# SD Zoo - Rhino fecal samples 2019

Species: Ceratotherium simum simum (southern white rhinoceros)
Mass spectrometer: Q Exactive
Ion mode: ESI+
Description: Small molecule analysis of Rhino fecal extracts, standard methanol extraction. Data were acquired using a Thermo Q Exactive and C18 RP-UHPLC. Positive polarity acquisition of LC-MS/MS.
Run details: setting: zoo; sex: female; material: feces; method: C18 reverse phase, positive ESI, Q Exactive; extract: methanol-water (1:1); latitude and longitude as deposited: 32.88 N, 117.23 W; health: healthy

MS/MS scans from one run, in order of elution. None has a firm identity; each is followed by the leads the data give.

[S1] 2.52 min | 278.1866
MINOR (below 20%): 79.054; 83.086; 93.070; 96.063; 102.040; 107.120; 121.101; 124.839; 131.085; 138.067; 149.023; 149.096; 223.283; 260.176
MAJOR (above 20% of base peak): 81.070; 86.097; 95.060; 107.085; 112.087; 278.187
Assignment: Neutral losses: H2O to 260.176. C15H24N3O2+; most likely C15H23N3O2 as [M+H]+. No structure assigned.

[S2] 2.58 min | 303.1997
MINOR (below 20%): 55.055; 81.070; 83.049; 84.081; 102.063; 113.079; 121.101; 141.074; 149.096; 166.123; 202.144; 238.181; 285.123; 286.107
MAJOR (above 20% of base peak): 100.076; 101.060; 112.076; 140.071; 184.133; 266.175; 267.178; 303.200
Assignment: C15H28NO5+; most likely C15H27NO5 as [M+H]+. No structure assigned. What was isolated is the M+1 isotope of that ion.

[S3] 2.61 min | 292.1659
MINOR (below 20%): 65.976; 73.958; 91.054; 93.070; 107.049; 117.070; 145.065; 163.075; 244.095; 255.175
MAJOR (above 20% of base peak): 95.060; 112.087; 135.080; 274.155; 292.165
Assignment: Neutral losses: H2O to 274.155. Fragments: 274.155 C15H20N3O2+, 145.065 C10H9O+, 135.080 C9H11O+, 112.087 C5H10N3+, 107.049 C7H7O+, 95.060 C5H7N2+. Ion formula probably C15H22N3O3+.

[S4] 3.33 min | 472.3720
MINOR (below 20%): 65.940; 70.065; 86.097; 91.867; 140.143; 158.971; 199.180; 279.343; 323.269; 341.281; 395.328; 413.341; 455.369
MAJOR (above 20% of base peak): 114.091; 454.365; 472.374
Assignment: Fragments with one fitting formula: 140.143 C9H18N+, 114.091 C6H12NO+, 86.097 C5H12N+, 70.065 C4H8N+. Possible markers: 86.097 (leucine or isoleucine immonium). No confident formula. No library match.

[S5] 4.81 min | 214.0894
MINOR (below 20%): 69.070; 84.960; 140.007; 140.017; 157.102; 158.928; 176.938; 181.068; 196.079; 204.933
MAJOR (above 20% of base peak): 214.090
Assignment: Neutral losses: H2O to 196.079. Fragments with one fitting formula: 69.070 C5H9+. No confident formula. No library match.
